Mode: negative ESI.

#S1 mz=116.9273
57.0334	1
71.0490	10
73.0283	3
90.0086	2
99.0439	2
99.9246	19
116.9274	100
No annotation. Eluted at 4.7 min. Collision energy 35.

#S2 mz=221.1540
58.0745	1
71.0490	1	C4H7O-
121.0285	1	C7H5O2-
151.0751	1	C9H11O2-
164.0836	1
207.1387	1	C13H19O2-
221.1544	100	C14H21O2- precursor
Tentative composition C14H21O2-. A better scan would help confirm this. Eluted at 4.7 min. Collision energy 35.
Possible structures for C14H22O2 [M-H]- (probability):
  2,6-Di-tert-butylhydroquinone, CC(C)(C)c1cc(O)cc(C(C)(C)C)c1O (20%)
  2,5-Di-tert-butylhydroquinone, CC(C)(C)c1cc(O)c(C(C)(C)C)cc1O (16%)
  something else (64%)

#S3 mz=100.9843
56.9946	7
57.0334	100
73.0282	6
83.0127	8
Not annotated. The spectrum may be mixed. Eluted at 4.7 min. Collision energy 35.

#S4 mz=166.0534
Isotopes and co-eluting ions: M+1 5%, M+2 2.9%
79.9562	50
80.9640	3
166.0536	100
Likely inorganic or metal-containing ion. A better scan would help confirm this. Eluted at 4.7 min. Collision energy 35.

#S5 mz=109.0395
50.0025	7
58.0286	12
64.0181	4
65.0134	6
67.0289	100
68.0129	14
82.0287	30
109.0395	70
Losses from the precursor: HCN to 82.0287, C2H2O to 67.0289. Fragments with one fitting formula: 68.0129 C3H2NO-, 67.0289 C3H3N2-. Eluted at 4.7 min. Collision energy 35.

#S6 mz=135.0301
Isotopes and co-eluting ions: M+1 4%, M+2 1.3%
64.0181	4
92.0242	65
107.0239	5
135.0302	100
Losses from the precursor: HNCO to 92.0242. Tentative formulas, best first: C5H3N4O- (93% of fragment height). If right, neutral C5H4N4O, [M-H]-. Assuming C5H3N4O-: main product ions: 92.0242 C4H2N3-, 64.0181 C4H2N-. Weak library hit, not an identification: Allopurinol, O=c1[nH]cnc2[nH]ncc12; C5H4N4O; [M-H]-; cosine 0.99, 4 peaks. Eluted at 4.7 min. Collision energy 35.

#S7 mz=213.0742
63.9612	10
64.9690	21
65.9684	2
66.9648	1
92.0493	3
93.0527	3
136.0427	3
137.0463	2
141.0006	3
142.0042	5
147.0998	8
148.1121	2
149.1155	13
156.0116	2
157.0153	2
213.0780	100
Not annotated. The spectrum may be mixed. Eluted at 4.8 min. Collision energy 35.

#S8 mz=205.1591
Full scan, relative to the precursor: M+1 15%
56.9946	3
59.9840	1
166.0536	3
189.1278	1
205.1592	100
Tentative composition C14H21O-. A better scan would help confirm this. Eluted at 4.8 min. Collision energy 35.

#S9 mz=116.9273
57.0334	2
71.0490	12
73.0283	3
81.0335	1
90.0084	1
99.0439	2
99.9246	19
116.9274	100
Not annotated. Eluted at 4.9 min. Collision energy 35.

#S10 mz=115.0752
59.0126	10	C2H3O2-
62.0379	4
68.8894	3
71.0126	9	C3H3O2-
71.0490	20	C4H7O-
73.0395	7
74.9926	4
75.1026	4
87.1248	3
97.9301	5
115.0753	100	C6H11O2- precursor
Tentative composition C6H11O2-. This spectrum alone may not be enough to confirm it. Eluted at 4.9 min. Collision energy 35.

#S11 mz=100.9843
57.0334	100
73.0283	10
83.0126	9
Unassigned. The spectrum may be mixed. Eluted at 4.9 min. Collision energy 35.

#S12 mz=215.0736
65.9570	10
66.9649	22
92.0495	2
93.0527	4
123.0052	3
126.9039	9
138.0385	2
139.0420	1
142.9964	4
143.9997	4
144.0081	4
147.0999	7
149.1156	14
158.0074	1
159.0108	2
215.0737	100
No annotation. Eluted at 4.9 min. Collision energy 35.

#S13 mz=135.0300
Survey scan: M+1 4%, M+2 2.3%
64.0181	4	C4H2N-
92.0242	66	C4H2N3-
107.0238	5
108.0385	4
135.0302	100	C5H3N4O- precursor
C5H3N4O-; most likely C5H4N4O as [M-H]-. No structure assigned. A better scan would help confirm this. Eluted at 4.9 min. Collision energy 35.
Possible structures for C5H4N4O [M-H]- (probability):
  Hypoxanthine, Oc1ncnc2nc[nH]c12 (19%)
  2-Hydroxypurine, O=c1ncc2[nH]cnc2[nH]1 (7%)
  8H-purin-2-ol, Oc1ncc2c(n1)=NCN=2 (4%)
  9-hydroxypurine, On1cnc2cncnc21 (3%)
  3,4-dihydroimidazo[4,5-b]pyrazin-5-one, O=c1cnc2nc[nH]c2[nH]1 (3%)
  something else (64%)

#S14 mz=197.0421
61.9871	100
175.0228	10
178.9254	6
Likely inorganic or metal-containing ion. Eluted at 5.0 min. Collision energy 35.

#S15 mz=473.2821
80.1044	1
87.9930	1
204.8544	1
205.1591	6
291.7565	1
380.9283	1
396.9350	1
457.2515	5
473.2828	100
Tentative composition C28H42O4P-. A better scan would help confirm this. Eluted at 5.0 min. Collision energy 35.

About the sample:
Instrument: Q Exactive
Method: HILIC negative mode DDA
Material: standard mix of compounds in water
Run type: standard
This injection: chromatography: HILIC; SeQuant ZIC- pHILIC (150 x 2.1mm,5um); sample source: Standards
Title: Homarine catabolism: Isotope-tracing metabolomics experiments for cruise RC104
